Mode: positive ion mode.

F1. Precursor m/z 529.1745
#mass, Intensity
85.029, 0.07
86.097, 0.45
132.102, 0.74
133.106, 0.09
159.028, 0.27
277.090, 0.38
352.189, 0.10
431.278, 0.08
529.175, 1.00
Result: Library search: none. No formula scored well. Small ions: 86.097 C5H12N+, 85.029 C4H5O2+. RT 0.4 min.

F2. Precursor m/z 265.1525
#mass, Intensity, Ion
70.066, 0.07, C4H8N+
84.082, 0.08, C5H10N+
122.072, 0.12, 
149.033, 0.09, C5H6N2NaO2+
150.077, 0.17, 
152.057, 0.09, 
189.105, 0.07, 
254.056, 0.08, 
265.153, 1.00, precursor
Result: Ion formula probably C12H22N2NaO3+. Another ion of the same compound would help confirm this. RT 0.6 min.

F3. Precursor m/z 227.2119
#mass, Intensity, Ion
68.883, 0.06, 
78.930, 0.05, 
86.097, 0.29, C5H12N+
90.977, 0.11, 
104.857, 0.05, 
156.138, 1.00, C9H18NO+ (C4H9N lost)
184.968, 0.06, 
186.008, 0.06, 
209.892, 0.05, 
227.212, 0.60, precursor
Result: Likely formula C13H26N2O ([M+H]+, ion C13H27N2O+). A better scan would help confirm this. RT 2.4 min.

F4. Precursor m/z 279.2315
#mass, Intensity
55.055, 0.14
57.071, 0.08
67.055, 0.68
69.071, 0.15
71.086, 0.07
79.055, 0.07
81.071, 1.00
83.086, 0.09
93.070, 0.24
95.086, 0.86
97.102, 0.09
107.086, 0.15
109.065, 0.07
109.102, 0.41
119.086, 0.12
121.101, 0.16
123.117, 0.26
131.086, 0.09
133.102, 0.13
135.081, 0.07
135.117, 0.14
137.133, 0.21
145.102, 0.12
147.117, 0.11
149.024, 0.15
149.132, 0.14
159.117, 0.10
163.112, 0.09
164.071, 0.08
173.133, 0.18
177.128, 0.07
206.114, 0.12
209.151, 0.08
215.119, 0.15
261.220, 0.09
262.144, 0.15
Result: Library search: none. Tentative formulas, best first: C18H31O2+ (76% of fragment height). Assuming C18H31O2+: assigned ions: 177.128 C12H17O+, 163.112 C11H15O+, 149.132 C11H17+, 147.117 C11H15+, 145.102 C11H13+, 137.133 C10H17+, 135.117 C10H15+, 135.081 C9H11O+, 133.102 C10H13+, 131.086 C10H11+, 123.117 C9H15+, 121.101 C9H13+, 119.086 C9H11+, 109.102 C8H13+, 109.065 C7H9O+, 107.086 C8H11+, 97.102 C7H13+, 95.086 C7H11+, 93.070 C7H9+, 83.086 C6H11+, 81.071 C6H9+, 79.055 C6H7+, 71.086 C5H11+, 69.071 C5H9+, 67.055 C5H7+, 57.071 C4H9+, 55.055 C4H7+. RT 4.5 min.

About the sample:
Organism or sample type: Rattus norvegicus
Instrument: Q Exactive
Sample metadata: sleep: ad libitum; latitude and longitude as deposited: 42.06 N, 87.67 W; strain: Sprague Dawley; material: feces; time: time point 4; treatment: prebiotic diet (GOS and polydextrose); extract: methanol-water methanol-water (1:1); method: C18 reverse phase, positive mode, Q Exactive
Study: ONR Primary - Stool and Plasma
Repository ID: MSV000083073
